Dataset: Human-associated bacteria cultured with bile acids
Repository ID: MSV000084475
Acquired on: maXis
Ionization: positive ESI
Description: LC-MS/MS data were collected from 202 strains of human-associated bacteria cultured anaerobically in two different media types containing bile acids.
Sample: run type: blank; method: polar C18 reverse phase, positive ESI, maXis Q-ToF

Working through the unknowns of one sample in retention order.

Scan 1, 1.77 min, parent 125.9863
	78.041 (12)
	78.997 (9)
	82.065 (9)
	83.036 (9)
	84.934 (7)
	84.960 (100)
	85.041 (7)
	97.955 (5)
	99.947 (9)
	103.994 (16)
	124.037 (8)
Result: Likely inorganic or metal-containing ion. A better scan would help confirm this.

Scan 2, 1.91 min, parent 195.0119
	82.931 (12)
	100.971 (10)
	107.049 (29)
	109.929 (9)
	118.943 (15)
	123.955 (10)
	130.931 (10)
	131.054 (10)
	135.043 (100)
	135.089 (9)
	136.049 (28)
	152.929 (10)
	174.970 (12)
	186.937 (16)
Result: Likely inorganic or metal-containing ion.

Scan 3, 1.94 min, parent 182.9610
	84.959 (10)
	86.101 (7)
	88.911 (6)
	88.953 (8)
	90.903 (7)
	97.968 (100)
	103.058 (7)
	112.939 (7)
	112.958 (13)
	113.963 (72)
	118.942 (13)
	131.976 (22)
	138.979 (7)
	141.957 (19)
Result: Likely inorganic or metal-containing ion.

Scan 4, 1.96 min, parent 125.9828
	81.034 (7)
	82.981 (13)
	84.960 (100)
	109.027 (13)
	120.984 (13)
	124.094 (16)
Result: Likely inorganic or metal-containing ion.

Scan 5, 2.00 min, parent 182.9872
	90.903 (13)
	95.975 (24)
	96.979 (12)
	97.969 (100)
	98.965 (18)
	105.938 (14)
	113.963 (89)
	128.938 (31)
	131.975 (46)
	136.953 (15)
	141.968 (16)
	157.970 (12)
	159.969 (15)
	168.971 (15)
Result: Likely inorganic or metal-containing ion.

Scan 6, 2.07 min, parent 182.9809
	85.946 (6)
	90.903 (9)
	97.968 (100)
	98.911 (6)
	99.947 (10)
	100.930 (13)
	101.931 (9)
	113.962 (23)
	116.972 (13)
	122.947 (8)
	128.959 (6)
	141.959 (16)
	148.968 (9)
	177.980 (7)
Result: Likely inorganic or metal-containing ion.

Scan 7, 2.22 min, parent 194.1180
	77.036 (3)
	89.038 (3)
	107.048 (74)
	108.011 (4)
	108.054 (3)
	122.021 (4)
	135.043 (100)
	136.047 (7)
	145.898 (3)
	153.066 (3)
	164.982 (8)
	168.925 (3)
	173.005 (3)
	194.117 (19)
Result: Ion formula C11H16NO2+; adduct and structure open. A better scan would help confirm this.
Fragment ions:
- 135.043 C8H7O2+
- 194.117 C11H16NO2+ (precursor)

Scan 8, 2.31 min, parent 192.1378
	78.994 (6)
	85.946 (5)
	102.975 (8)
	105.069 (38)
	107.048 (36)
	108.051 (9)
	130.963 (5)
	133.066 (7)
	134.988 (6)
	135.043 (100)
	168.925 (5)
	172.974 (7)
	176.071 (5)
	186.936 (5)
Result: Ion formula C12H18NO+; adduct and structure open. A better scan would help confirm this. Some main peaks are unassigned, so the spectrum may be mixed.

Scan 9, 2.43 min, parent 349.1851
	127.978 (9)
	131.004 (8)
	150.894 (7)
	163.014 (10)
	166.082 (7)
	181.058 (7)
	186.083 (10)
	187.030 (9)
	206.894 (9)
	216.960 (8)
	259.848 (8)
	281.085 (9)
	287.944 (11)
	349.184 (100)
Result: Tentative composition C18H23F2N4O+. A better scan would help confirm this.

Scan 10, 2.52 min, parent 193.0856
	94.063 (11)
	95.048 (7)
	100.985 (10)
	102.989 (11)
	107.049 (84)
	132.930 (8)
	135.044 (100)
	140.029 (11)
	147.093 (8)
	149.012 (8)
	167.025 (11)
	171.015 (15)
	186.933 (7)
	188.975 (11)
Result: C11H13O3+; most likely C11H12O3 as [M+H]+. No structure assigned.
Fragment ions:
- 107.049 C7H7O+
- 135.044 C8H7O2+
Candidates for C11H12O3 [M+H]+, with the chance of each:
- Piperonyl acetone, CC(=O)CCc1ccc2c(c1)OCO2, p=0.16
- Helional, CC(C=O)Cc1ccc2c(c1)OCO2, p=0.04
- none of these, p=0.80

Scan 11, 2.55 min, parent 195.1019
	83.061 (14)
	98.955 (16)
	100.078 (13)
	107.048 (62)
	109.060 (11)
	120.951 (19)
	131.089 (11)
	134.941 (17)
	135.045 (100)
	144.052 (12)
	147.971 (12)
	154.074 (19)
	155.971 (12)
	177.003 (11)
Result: Ion formula C11H15O3+; adduct and structure open. A better scan would help confirm this. Some main peaks are unassigned, so the spectrum may be mixed.

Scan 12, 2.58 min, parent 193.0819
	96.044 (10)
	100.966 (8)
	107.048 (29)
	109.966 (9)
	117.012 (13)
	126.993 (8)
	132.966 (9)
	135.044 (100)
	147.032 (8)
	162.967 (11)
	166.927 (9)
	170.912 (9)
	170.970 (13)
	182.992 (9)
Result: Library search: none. Formula: undetermined.

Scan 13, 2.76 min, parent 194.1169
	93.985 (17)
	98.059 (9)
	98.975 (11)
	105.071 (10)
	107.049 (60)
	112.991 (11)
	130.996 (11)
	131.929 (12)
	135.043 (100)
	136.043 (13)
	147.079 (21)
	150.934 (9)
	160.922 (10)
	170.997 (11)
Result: Ion formula C11H16NO2+; adduct and structure open. A better scan would help confirm this. Some main peaks are unassigned, so the spectrum may be mixed.

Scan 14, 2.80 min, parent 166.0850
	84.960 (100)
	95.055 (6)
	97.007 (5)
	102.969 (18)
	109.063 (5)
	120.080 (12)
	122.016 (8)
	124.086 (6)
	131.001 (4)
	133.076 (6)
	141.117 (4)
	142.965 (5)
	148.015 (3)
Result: Ion formula C9H12NO2+; adduct and structure open. Some main peaks are unassigned, so the spectrum may be mixed.

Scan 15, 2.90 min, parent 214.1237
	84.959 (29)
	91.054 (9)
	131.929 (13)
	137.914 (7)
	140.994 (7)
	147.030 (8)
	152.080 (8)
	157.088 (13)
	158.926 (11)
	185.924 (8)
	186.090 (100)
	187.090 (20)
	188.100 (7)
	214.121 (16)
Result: C14H16NO+; most likely C14H15NO as [M+H]+. No structure assigned. A better scan would help confirm this.
Fragment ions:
- 91.054 C7H7+
- 157.088 C11H11N+•
- 186.090 C12H12NO+
- 214.121 C14H16NO+ (precursor)
